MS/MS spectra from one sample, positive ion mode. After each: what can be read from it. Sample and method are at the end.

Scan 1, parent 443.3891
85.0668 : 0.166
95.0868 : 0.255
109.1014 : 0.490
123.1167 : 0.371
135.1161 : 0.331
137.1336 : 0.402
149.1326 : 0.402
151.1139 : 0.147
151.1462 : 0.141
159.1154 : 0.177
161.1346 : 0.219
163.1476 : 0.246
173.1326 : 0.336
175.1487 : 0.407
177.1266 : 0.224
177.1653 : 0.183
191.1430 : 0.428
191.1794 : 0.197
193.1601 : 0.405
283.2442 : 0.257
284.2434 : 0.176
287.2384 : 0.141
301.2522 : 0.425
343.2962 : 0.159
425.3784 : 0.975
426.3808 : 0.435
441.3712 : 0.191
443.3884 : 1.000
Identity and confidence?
Ion C30H51O2+, likely [M+H]+ of C30H50O2; structure open. Eluted at 841 s.
Fragment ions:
- 95.0868 = C7H11+
- 109.1014 = C8H13+
- 123.1167 = C9H15+
- 135.1161 = C10H15+
- 137.1336 = C10H17+
- 149.1326 = C11H17+
- 151.1462 = C11H19+
- 159.1154 = C12H15+
- 163.1476 = C12H19+
- 173.1326 = C13H17+
- 175.1487 = C13H19+
- 177.1266 = C12H17O+
- 177.1653 = C13H21+
- 191.1430 = C13H19O+
- 191.1794 = C14H23+
- 193.1601 = C13H21O+
- 283.2442 = C21H31+
- 287.2384 = C20H31O+
- 301.2522 = C21H33O+
- 343.2962 = C24H39O+
- 425.3784 = C30H49O+ (loss of H2O)
- 443.3884 = C30H51O2+ (precursor)

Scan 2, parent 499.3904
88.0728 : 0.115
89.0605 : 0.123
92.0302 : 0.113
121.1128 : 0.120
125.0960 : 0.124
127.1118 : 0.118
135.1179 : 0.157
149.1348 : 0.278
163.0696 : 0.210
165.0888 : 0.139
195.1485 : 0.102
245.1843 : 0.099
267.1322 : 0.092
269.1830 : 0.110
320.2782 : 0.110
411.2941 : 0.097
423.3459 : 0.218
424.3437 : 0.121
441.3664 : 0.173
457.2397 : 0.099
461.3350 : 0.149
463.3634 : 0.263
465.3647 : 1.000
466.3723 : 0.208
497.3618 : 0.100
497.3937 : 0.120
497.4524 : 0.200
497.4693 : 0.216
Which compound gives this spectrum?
Fragments with one fitting formula: 135.1179 C10H15+, 89.0605 C4H9O2+. Eluted at 846 s.

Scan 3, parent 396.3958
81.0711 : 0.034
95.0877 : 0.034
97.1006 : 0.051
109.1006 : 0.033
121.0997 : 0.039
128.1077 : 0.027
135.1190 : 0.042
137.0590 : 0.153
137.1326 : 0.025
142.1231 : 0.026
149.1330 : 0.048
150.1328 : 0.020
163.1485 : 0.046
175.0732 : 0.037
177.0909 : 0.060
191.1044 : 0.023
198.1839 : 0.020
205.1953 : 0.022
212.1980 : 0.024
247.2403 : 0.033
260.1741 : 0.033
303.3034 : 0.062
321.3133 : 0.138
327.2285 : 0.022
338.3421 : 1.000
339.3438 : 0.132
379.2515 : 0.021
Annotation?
Ion formula probably C24H50N3O+. Another ion of the same compound would help confirm this. Eluted at 850 s.
Fragment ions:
- 97.1006 = C7H13+
- 149.1330 = C11H17+
- 163.1485 = C12H19+
- 303.3034 = C22H39+ (loss of C2H11N3O)
- 321.3133 = C22H41O+ (loss of C2H9N3)
- 338.3421 = C22H44NO+ (loss of C2H6N2)

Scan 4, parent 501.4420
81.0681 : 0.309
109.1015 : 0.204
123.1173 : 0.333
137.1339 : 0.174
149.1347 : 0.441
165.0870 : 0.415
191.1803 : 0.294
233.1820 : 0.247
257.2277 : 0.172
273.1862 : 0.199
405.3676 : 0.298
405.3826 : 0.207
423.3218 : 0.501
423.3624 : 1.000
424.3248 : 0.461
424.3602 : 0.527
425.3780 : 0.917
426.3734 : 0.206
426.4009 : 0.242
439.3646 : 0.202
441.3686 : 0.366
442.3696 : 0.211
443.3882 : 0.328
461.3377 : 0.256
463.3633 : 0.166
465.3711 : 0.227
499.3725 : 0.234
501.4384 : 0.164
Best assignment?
Mass differences fit C3H9N to 442.3696. Fragments with one fitting formula: 137.1339 C10H17+, 123.1173 C9H15+, 109.1015 C8H13+. Ranked ion formulas (unconfirmed): C32H57N2O2+, score 0.44. Eluted at 857 s.

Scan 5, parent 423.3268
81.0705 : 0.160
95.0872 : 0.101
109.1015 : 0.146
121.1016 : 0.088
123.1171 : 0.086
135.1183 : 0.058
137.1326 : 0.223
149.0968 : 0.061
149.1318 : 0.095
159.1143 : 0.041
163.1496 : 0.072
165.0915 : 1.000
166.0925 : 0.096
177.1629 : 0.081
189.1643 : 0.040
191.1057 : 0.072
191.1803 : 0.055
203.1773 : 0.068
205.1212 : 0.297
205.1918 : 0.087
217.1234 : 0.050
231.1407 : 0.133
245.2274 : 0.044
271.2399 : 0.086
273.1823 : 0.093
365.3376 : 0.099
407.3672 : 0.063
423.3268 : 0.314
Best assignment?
Ion formula probably C29H43O2+. Likely class: Prenol lipids. Eluted at 862 s.
Ranked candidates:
- 0.25 Vatiquinone, CC(C)=CCCC(C)=CCCC(C)=CCCC(C)(O)CCC1=C(C)C(=O)C(C)=C(C)C1=O as [M+H-H2O]+
- 0.17 CC(C)=CCCC(C)=CC=CC(C)=CCCC1(C)CCc2c(C)c(O)c(C)c(C)c2O1 as [M+H]+
- 0.58 other
Fragment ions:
- 81.0705 = C6H9+
- 95.0872 = C7H11+
- 109.1015 = C8H13+
- 121.1016 = C9H13+
- 123.1171 = C9H15+
- 135.1183 = C10H15+
- 137.1326 = C10H17+
- 149.0968 = C10H13O+
- 149.1318 = C11H17+
- 163.1496 = C12H19+
- 165.0915 = C10H13O2+
- 177.1629 = C13H21+
- 189.1643 = C14H21+
- 191.1057 = C12H15O2+
- 191.1803 = C14H23+
- 203.1773 = C15H23+
- 205.1212 = C13H17O2+
- 217.1234 = C14H17O2+
- 245.2274 = C18H29+
- 271.2399 = C20H31+
- 273.1823 = C18H25O2+
- 423.3268 = C29H43O2+ (precursor)

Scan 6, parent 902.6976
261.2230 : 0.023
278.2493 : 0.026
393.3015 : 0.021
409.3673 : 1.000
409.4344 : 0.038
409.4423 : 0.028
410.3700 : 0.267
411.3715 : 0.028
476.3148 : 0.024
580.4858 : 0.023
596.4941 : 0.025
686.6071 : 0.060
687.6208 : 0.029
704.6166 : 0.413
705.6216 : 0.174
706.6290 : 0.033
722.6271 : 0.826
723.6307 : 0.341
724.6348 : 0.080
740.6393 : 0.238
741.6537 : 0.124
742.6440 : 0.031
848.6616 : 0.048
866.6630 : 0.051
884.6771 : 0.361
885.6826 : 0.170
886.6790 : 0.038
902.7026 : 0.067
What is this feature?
A weak lead: HexCer 44:2;O6, C50H95NO12, [M+H]+. Eluted at 873 s.
Fragment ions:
- 409.3673 = C26H49O3+
- 704.6166 = C44H82NO5+
- 722.6271 = C44H84NO6+
- 740.6393 = C44H86NO7+
- 741.6537 = C45H89O7+
- 848.6616 = C50H90NO9+ (loss of 3 H2O)
- 866.6630 = C50H92NO10+ (loss of 2 H2O)
- 884.6771 = C50H94NO11+ (loss of H2O)

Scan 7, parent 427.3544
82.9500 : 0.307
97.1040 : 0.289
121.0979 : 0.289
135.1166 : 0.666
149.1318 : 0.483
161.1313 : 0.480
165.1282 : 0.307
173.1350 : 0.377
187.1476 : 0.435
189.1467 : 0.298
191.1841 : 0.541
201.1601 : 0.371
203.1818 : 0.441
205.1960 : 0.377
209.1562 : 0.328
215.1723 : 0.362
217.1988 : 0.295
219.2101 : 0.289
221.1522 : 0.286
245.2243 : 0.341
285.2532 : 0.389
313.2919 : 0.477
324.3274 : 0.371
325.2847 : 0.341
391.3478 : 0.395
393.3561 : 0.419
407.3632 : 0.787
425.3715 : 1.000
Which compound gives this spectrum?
Ion formula probably C29H47O2+. This scan alone may not settle the call. Some main peaks are unassigned, so the spectrum may be mixed. Eluted at 879 s.

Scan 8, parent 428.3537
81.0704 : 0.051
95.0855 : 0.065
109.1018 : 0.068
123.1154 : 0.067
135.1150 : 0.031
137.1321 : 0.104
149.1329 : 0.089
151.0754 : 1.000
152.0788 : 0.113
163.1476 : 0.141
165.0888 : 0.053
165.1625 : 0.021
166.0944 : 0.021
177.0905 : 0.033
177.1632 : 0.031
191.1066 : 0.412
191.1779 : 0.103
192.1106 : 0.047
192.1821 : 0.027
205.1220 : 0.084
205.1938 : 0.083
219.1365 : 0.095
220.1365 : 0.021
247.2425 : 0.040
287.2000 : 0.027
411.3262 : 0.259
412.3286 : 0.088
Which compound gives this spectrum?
[M+NH4]+ of C28H42O2; probably gamma-Tocotrienol, CC(C)=CCCC(C)=CCCC(C)=CCCC1(C)CCc2cc(O)c(C)c(C)c2O1 or a near isomer. Likely class: Prenol lipids. Eluted at 894 s.
Ranked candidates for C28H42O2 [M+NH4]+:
- 0.17 gamma-Tocotrienol, CC(C)=CCCC(C)=CCCC(C)=CCCC1(C)CCc2cc(O)c(C)c(C)c2O1
- 0.17 beta-Tocotrienol, CC(C)=CCCC(C)=CCCC(C)=CCCC1(C)CCc2c(C)c(O)cc(C)c2O1
- 0.04 CC(C)=CCCC(C)=CCCC(C)=CCCC1(C)CCc2c(cc(C)c(O)c2C)O1
- 0.03 COc1ccc2c(c1C)CCC(C)(CCC=C(C)CCC=C(C)CCC=C(C)C)O2
- 0.59 other
Fragment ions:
- 81.0704 = C6H9+
- 95.0855 = C7H11+
- 109.1018 = C8H13+
- 123.1154 = C9H15+
- 137.1321 = C10H17+
- 149.1329 = C11H17+
- 151.0754 = C9H11O2+
- 163.1476 = C12H19+
- 165.0888 = C10H13O2+
- 191.1066 = C12H15O2+
- 191.1779 = C14H23+
- 205.1220 = C13H17O2+
- 205.1938 = C15H25+
- 219.1365 = C14H19O2+
- 247.2425 = C18H31+
- 411.3262 = C28H43O2+ (loss of NH3)

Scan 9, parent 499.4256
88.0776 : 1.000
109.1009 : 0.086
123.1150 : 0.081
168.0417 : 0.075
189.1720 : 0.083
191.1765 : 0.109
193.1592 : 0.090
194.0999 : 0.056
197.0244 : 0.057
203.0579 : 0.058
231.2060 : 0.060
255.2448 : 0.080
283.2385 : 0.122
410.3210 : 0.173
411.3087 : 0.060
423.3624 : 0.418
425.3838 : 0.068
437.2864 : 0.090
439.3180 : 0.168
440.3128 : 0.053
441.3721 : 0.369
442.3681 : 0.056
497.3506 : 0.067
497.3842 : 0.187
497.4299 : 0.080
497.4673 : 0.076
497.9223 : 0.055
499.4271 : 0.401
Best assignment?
Ion formula probably C32H55N2O2+. Another ion of the same compound would help confirm this. Eluted at 898 s.

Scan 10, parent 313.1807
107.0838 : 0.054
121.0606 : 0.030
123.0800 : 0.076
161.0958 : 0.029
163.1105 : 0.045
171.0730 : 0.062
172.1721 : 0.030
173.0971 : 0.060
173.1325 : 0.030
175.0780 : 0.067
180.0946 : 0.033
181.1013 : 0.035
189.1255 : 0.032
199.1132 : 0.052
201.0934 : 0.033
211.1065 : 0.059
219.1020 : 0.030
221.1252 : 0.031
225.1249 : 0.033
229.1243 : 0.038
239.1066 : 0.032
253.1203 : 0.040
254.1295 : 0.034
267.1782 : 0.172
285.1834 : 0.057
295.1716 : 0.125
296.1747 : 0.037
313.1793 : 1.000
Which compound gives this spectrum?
Ion formula probably C20H25O3+. Eluted at 930 s.
Fragment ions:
- 107.0838 = C8H11+
- 123.0800 = C8H11O+
- 161.0958 = C11H13O+
- 163.1105 = C11H15O+
- 173.0971 = C12H13O+
- 173.1325 = C13H17+
- 181.1013 = C14H13+
- 189.1255 = C13H17O+
- 199.1132 = C14H15O+
- 219.1020 = C13H15O3+ (loss of C7H10)
- 225.1249 = C16H17O+ (loss of C4H8O2)
- 229.1243 = C15H17O2+ (loss of C5H8O)
- 239.1066 = C16H15O2+ (loss of C4H10O)
- 253.1203 = C17H17O2+ (loss of C3H8O)
- 285.1834 = C19H25O2+ (loss of CO)
- 295.1716 = C20H23O2+ (loss of H2O)
- 313.1793 = C20H25O3+ (precursor)

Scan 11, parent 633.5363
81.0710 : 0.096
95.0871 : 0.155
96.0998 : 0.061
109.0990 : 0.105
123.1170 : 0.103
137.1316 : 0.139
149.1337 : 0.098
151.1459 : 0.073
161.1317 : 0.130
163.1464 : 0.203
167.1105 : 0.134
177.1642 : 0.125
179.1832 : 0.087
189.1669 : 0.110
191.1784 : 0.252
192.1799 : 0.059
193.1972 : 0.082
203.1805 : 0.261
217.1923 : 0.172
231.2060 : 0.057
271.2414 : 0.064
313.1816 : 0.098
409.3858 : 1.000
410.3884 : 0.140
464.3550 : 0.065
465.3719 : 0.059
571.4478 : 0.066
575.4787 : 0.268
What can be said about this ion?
Fragments with one fitting formula: 149.1337 C11H17+, 95.0871 C7H11+, 81.0710 C6H9+. Ranked ion formulas (unconfirmed): C42H69N2O2+, score 0.14. Eluted at 956 s.

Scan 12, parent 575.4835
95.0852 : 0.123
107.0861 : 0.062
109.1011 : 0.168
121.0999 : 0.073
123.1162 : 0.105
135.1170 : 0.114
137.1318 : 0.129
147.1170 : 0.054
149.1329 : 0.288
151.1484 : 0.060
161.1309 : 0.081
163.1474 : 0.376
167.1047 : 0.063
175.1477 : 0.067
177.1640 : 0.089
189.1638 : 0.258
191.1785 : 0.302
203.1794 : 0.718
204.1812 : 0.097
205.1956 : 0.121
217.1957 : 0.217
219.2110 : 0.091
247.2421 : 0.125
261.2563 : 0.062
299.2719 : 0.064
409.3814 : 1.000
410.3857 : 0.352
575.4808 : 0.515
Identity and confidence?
Ion C40H63O2+, likely [M+H]+ of C40H62O2; structure open. Eluted at 965 s.
Fragment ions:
- 95.0852 = C7H11+
- 107.0861 = C8H11+
- 109.1011 = C8H13+
- 121.0999 = C9H13+
- 123.1162 = C9H15+
- 135.1170 = C10H15+
- 137.1318 = C10H17+
- 147.1170 = C11H15+
- 149.1329 = C11H17+
- 151.1484 = C11H19+
- 161.1309 = C12H17+
- 163.1474 = C12H19+
- 167.1047 = C10H15O2+
- 175.1477 = C13H19+
- 177.1640 = C13H21+
- 189.1638 = C14H21+
- 191.1785 = C14H23+
- 203.1794 = C15H23+
- 205.1956 = C15H25+
- 217.1957 = C16H25+
- 219.2110 = C16H27+
- 247.2421 = C18H31+
- 261.2563 = C19H33+
- 299.2719 = C22H35+
- 409.3814 = C30H49+
- 575.4808 = C40H63O2+ (precursor)

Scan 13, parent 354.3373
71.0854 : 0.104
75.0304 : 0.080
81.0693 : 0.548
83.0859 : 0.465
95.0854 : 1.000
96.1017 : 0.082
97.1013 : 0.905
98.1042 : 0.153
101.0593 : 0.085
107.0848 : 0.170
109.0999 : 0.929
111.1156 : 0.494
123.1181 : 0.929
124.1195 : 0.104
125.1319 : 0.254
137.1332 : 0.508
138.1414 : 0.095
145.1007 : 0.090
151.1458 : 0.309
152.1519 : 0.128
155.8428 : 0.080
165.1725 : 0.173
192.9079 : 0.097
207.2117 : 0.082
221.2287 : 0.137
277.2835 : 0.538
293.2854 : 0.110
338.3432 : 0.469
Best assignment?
Ion C22H44NO2+, likely [M+NH4]+ of C22H40O2; structure open. Eluted at 965 s.
Fragment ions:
- 71.0854 = C5H11+
- 81.0693 = C6H9+
- 83.0859 = C6H11+
- 95.0854 = C7H11+
- 97.1013 = C7H13+
- 101.0593 = C5H9O2+
- 107.0848 = C8H11+
- 109.0999 = C8H13+
- 111.1156 = C8H15+
- 123.1181 = C9H15+
- 125.1319 = C9H17+
- 137.1332 = C10H17+
- 145.1007 = C11H13+
- 207.2117 = C15H27+
- 293.2854 = C20H37O+ (loss of C2H7NO)

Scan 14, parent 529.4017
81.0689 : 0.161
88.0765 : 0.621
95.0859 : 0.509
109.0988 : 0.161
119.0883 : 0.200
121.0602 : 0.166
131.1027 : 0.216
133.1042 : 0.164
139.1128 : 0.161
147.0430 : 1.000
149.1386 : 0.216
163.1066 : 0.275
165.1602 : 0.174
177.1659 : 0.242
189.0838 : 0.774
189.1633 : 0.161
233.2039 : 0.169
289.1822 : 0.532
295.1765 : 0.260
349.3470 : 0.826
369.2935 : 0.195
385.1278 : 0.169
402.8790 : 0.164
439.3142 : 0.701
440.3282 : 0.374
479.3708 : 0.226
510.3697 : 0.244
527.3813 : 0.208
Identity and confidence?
Fragments with one fitting formula: 149.1386 C5H17N4O+, 95.0859 C7H11+, 88.0765 C4H10NO+. Eluted at 968 s.

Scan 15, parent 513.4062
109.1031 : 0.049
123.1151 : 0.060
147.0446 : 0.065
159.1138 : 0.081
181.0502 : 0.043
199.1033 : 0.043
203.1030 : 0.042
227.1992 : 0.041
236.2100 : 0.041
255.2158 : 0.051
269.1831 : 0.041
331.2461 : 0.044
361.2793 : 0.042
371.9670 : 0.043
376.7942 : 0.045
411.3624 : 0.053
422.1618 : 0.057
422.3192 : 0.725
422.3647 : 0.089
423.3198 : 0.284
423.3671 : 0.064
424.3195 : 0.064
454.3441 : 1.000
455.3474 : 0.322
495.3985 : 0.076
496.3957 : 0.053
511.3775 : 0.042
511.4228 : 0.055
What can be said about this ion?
Ion formula probably C32H53N2O3+. Another ion of the same compound would help confirm this. Eluted at 970 s.
Fragment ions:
- 123.1151 = C9H15+
- 147.0446 = C9H7O2+
- 159.1138 = C7H15N2O2+
- 227.1992 = C14H27O2+
- 269.1831 = C14H25N2O3+
- 411.3624 = C29H47O+
- 424.3195 = C28H42NO2+ (loss of C4H11NO)
- 495.3985 = C32H51N2O2+ (loss of H2O)

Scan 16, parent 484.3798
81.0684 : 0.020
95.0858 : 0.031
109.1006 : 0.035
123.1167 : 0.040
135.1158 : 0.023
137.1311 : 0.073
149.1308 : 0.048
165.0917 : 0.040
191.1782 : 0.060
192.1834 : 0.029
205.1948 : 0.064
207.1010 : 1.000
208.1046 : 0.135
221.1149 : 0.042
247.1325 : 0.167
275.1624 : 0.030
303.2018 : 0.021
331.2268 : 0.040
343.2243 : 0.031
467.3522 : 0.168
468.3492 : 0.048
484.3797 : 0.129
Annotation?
[M+NH4]+ of C31H46O3; a weak lead is CC(=O)Oc1c(C)c(C)c2c(c1C)CCC(C)(CCC=C(C)CCC=C(C)CCC=C(C)C)O2 or something close to it. Likely class: Prenol lipids. Eluted at 1002 s.
Ranked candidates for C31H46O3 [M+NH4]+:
- 0.48 CC(=O)Oc1c(C)c(C)c2c(c1C)CCC(C)(CCC=C(C)CCC=C(C)CCC=C(C)C)O2
- 0.05 CC(=O)Oc1c(C)c(C)c(O)c(CC=C(C)CCC=C(C)CCC=C(C)CCC=C(C)C)c1C
- 0.03 CC(C)=CCCC(C)=CCCC(C)=CCCC1(C)CCc2cc(OC(=O)C(C)C)cc(C)c2O1
- 0.44 other
Fragment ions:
- 137.1311 = C10H17+
- 149.1308 = C11H17+
- 191.1782 = C14H23+
- 205.1948 = C15H25+
- 207.1010 = C12H15O3+
- 221.1149 = C13H17O3+
- 247.1325 = C15H19O3+
- 331.2268 = C21H31O3+
- 467.3522 = C31H47O3+ (loss of NH3)
- 468.3492 = C30H46NO3+ (loss of CH4)
- 484.3797 = C31H50NO3+ (precursor)

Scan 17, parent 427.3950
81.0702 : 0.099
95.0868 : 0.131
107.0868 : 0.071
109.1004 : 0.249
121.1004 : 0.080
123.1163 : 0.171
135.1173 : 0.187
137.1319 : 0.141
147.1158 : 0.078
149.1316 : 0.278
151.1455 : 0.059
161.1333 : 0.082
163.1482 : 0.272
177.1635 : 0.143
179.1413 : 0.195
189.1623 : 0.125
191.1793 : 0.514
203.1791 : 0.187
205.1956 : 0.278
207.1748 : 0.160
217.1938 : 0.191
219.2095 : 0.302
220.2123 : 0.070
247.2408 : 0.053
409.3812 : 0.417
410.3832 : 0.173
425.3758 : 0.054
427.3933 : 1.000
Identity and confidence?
Ion formula C30H51O+; adduct and structure open. This scan alone may not settle the call. Eluted at 1012 s.
Fragment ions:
- 81.0702 = C6H9+
- 95.0868 = C7H11+
- 107.0868 = C8H11+
- 109.1004 = C8H13+
- 121.1004 = C9H13+
- 123.1163 = C9H15+
- 135.1173 = C10H15+
- 137.1319 = C10H17+
- 147.1158 = C11H15+
- 149.1316 = C11H17+
- 161.1333 = C12H17+
- 163.1482 = C12H19+
- 177.1635 = C13H21+
- 179.1413 = C12H19O+
- 189.1623 = C14H21+
- 191.1793 = C14H23+
- 203.1791 = C15H23+
- 205.1956 = C15H25+
- 207.1748 = C14H23O+
- 217.1938 = C16H25+
- 219.2095 = C16H27+
- 247.2408 = C18H31+
- 409.3812 = C30H49+ (loss of H2O)
- 427.3933 = C30H51O+ (precursor)

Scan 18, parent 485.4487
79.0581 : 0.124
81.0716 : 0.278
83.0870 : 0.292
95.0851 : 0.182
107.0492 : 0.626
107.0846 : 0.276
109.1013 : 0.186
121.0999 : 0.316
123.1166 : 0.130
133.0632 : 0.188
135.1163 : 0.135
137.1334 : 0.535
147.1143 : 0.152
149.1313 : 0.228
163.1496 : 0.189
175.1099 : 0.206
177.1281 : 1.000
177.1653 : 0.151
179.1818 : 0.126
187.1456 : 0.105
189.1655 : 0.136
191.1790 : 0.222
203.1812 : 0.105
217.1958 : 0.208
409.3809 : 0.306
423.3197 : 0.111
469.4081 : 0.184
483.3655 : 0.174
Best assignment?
Ion formula probably C32H57N2O+. Another ion of the same compound would help confirm this. Eluted at 1015 s.
Fragment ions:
- 81.0716 = C6H9+
- 83.0870 = C6H11+
- 95.0851 = C7H11+
- 107.0492 = C7H7O+
- 107.0846 = C8H11+
- 109.1013 = C8H13+
- 121.0999 = C9H13+
- 123.1166 = C9H15+
- 133.0632 = C9H9O+
- 135.1163 = C10H15+
- 137.1334 = C10H17+
- 149.1313 = C11H17+
- 163.1496 = C12H19+
- 175.1099 = C12H15O+
- 177.1281 = C12H17O+
- 177.1653 = C13H21+
- 187.1456 = C14H19+
- 189.1655 = C14H21+
- 191.1790 = C14H23+
- 203.1812 = C15H23+
- 217.1958 = C16H25+
- 409.3809 = C30H49+ (loss of C2H8N2O)

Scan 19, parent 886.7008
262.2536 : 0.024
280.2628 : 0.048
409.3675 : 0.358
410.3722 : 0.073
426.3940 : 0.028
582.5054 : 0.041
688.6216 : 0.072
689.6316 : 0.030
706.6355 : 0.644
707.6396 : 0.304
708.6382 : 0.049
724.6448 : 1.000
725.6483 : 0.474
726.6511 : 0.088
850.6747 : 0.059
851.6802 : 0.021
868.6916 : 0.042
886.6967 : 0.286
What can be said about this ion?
Probably HexCer 44:2;O5, C50H95NO11, as [M+H]+. This scan alone may not settle the call. Eluted at 1015 s.
Fragment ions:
- 280.2628 = C18H34NO+
- 409.3675 = C26H49O3+
- 582.5054 = C35H68NO5+
- 688.6216 = C44H82NO4+
- 706.6355 = C44H84NO5+
- 724.6448 = C44H86NO6+
- 850.6747 = C50H92NO9+ (loss of 2 H2O)
- 868.6916 = C50H94NO10+ (loss of H2O)
- 886.6967 = C50H96NO11+ (precursor)

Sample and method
MS platform: Maxis II q-TOF
Preparation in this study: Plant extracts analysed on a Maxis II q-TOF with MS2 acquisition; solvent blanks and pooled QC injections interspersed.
Run type: pooled QC
Data set: Various plant parts
Tags: Euphorbia, LC-MS
MassIVE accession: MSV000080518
